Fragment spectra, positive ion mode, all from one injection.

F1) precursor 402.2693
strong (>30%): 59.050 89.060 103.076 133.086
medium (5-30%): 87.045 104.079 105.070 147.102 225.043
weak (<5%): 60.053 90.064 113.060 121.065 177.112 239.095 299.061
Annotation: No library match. No confident formula. By mass alone: 105.070 C8H9+, 103.076 C5H11O2+, 89.060 C4H9O2+, 87.045 C4H7O2+, 59.050 C3H7O+. Often a marker: 89.060 (polyethylene glycol unit); isomers are possible. tR 4.2 min.

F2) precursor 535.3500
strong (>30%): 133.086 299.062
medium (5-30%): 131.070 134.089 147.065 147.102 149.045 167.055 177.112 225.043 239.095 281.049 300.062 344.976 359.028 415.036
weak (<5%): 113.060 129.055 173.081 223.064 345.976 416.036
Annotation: Likely siloxane background ion. Estimated probability 0.95. tR 4.0 min.

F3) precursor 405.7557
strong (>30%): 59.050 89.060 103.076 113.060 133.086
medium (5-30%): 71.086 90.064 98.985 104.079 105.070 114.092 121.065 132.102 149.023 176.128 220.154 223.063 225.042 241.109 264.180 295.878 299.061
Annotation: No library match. No confident formula. By mass alone: 114.092 C6H12NO+, 113.060 C6H9O2+, 105.070 C8H9+, 103.076 C5H11O2+, 89.060 C4H9O2+, 71.086 C5H11+, 59.050 C3H7O+. Often a marker: 89.060 (polyethylene glycol unit); isomers are possible. tR 4.1 min.

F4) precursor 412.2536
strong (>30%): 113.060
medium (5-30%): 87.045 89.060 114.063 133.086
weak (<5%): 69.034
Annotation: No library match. No confident formula. By mass alone: 113.060 C6H9O2+, 89.060 C4H9O2+, 87.045 C4H7O2+. Often a marker: 89.060 (polyethylene glycol unit); isomers are possible. tR 4.2 min.

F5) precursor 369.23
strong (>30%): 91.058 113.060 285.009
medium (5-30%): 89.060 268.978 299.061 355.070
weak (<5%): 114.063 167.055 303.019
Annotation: Likely metal adduct ion. Estimated probability 0.90. tR 4.2 min.

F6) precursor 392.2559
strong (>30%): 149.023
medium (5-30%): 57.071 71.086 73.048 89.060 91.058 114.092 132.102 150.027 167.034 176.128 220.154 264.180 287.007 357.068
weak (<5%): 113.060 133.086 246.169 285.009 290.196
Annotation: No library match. No confident formula. By mass alone: 132.102 C6H14NO2+, 114.092 C6H12NO+, 89.060 C4H9O2+, 71.086 C5H11+, 57.071 C4H9+. Often a marker: 89.060 (polyethylene glycol unit); isomers are possible. tR 4.1 min.

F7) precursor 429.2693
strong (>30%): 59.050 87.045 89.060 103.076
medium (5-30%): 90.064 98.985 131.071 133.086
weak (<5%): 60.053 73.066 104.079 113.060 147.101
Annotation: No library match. No confident formula. By mass alone: 103.076 C5H11O2+, 89.060 C4H9O2+, 87.045 C4H7O2+, 59.050 C3H7O+. Often a marker: 89.060 (polyethylene glycol unit); isomers are possible. tR 4.0 min.

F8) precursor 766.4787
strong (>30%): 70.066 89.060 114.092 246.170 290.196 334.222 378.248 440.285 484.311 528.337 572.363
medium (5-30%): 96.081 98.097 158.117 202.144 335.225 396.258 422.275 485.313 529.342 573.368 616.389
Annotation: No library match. No confident formula. By mass alone: 114.092 C6H12NO+, 98.097 C6H12N+, 96.081 C6H10N+, 89.060 C4H9O2+, 70.066 C4H8N+. Often a marker: 89.060 (polyethylene glycol unit), 70.066 (proline immonium); isomers are possible. tR 4.0 min.

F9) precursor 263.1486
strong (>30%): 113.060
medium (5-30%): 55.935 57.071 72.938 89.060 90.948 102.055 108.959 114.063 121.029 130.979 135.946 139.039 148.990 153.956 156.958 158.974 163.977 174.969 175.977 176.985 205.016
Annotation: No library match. No confident formula. By mass alone: 113.060 C6H9O2+, 102.055 C4H8NO2+, 89.060 C4H9O2+, 57.071 C4H9+. tR 4.1 min.

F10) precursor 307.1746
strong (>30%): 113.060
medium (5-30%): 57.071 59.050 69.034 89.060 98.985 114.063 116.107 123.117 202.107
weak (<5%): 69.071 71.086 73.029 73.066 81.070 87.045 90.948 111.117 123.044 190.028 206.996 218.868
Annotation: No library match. No confident formula. By mass alone: 123.117 C9H15+, 116.107 C6H14NO+, 113.060 C6H9O2+, 89.060 C4H9O2+, 69.034 C4H5O+, 59.050 C3H7O+, 57.071 C4H9+. tR 4.0 min.

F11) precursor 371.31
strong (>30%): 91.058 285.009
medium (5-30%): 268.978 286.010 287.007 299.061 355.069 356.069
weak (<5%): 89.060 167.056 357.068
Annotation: Likely siloxane background ion. Estimated probability 0.95. tR 4.0 min.

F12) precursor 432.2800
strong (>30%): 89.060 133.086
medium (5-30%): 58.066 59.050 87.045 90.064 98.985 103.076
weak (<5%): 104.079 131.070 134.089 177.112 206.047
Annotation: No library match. No confident formula. By mass alone: 103.076 C5H11O2+, 89.060 C4H9O2+, 87.045 C4H7O2+, 59.050 C3H7O+, 58.066 C3H8N+. Often a marker: 89.060 (polyethylene glycol unit); isomers are possible. tR 4.0 min.

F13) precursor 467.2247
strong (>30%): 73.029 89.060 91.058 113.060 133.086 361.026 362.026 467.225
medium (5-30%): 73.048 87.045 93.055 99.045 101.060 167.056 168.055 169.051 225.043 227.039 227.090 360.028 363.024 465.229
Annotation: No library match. No confident formula. By mass alone: 101.060 C5H9O2+, 99.045 C5H7O2+, 93.055 C3H9O3+, 89.060 C4H9O2+, 87.045 C4H7O2+, 73.029 C3H5O2+. Often a marker: 89.060 (polyethylene glycol unit); isomers are possible. tR 4.1 min.

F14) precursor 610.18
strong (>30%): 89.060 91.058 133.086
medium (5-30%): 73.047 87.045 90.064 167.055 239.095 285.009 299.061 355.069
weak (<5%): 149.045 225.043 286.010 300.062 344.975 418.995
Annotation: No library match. No confident formula. By mass alone: 89.060 C4H9O2+, 87.045 C4H7O2+. Often a marker: 89.060 (polyethylene glycol unit); isomers are possible. tR 4.1 min.

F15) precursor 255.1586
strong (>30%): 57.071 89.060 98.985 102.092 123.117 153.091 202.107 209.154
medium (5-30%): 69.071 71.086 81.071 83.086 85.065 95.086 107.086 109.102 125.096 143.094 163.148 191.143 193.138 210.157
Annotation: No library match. No confident formula. By mass alone: 163.148 C12H19+, 123.117 C9H15+, 109.102 C8H13+, 107.086 C8H11+, 102.092 C5H12NO+, 95.086 C7H11+, 89.060 C4H9O2+, 85.065 C5H9O+, 83.086 C6H11+, 81.071 C6H9+, 71.086 C5H11+, 69.071 C5H9+, 57.071 C4H9+. Often a marker: 89.060 (polyethylene glycol unit); isomers are possible. tR 4.0 min.

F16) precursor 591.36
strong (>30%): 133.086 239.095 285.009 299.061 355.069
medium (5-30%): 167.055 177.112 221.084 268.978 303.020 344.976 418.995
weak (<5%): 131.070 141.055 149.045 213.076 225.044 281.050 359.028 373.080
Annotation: Likely siloxane background ion. Estimated probability 0.95. tR 4.0 min.

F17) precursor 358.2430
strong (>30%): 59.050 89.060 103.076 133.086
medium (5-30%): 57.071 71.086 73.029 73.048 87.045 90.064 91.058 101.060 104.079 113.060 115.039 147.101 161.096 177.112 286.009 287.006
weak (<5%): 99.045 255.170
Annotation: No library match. No confident formula. By mass alone: 115.039 C5H7O3+, 113.060 C6H9O2+, 103.076 C5H11O2+, 101.060 C5H9O2+, 89.060 C4H9O2+, 87.045 C4H7O2+, 73.029 C3H5O2+, 71.086 C5H11+, 59.050 C3H7O+, 57.071 C4H9+. Often a marker: 89.060 (polyethylene glycol unit); isomers are possible. tR 4.2 min.

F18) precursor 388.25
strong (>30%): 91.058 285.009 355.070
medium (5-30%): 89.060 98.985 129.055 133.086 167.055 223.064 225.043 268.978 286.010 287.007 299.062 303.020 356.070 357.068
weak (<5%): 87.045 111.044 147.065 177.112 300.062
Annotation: Reads as magnesium adduct ion (MgC14H37N4O5Na+). Estimated probability 0.85. tR 4.1 min.

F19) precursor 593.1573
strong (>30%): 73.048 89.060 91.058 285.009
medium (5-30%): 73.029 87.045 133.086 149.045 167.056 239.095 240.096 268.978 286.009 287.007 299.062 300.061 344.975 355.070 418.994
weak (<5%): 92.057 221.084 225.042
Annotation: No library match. No confident formula. By mass alone: 149.045 C5H9O5+, 89.060 C4H9O2+, 87.045 C4H7O2+, 73.029 C3H5O2+. Often a marker: 89.060 (polyethylene glycol unit); isomers are possible. tR 4.0 min.

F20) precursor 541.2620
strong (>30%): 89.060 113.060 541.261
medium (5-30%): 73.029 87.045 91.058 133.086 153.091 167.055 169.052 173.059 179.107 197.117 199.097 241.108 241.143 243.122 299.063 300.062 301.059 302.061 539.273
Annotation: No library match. No confident formula. By mass alone: 113.060 C6H9O2+, 89.060 C4H9O2+, 87.045 C4H7O2+, 73.029 C3H5O2+. Often a marker: 89.060 (polyethylene glycol unit); isomers are possible. tR 4.1 min.

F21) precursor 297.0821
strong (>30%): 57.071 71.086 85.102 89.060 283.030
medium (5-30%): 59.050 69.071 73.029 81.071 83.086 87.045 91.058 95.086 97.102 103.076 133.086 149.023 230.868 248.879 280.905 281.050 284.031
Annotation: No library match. No confident formula. By mass alone: 103.076 C5H11O2+, 95.086 C7H11+, 89.060 C4H9O2+, 87.045 C4H7O2+, 85.102 C6H13+, 83.086 C6H11+, 81.071 C6H9+, 73.029 C3H5O2+, 71.086 C5H11+, 69.071 C5H9+, 59.050 C3H7O+, 57.071 C4H9+. Often a marker: 89.060 (polyethylene glycol unit); isomers are possible. tR 4.1 min.

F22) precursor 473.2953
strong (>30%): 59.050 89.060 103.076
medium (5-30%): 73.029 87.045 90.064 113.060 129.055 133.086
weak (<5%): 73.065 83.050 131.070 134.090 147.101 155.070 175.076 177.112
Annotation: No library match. No confident formula. By mass alone: 113.060 C6H9O2+, 103.076 C5H11O2+, 89.060 C4H9O2+, 87.045 C4H7O2+, 73.029 C3H5O2+, 59.050 C3H7O+. Often a marker: 89.060 (polyethylene glycol unit); isomers are possible. tR 4.0 min.

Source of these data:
Sample origin: Theonella swinhoei
Acquired on: Q Exactive
Study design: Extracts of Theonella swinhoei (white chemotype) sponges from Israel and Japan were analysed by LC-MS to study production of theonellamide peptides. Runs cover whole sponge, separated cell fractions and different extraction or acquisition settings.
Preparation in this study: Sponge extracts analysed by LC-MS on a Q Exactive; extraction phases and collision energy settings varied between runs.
Project: Theonella swinhoei (white chemotype)
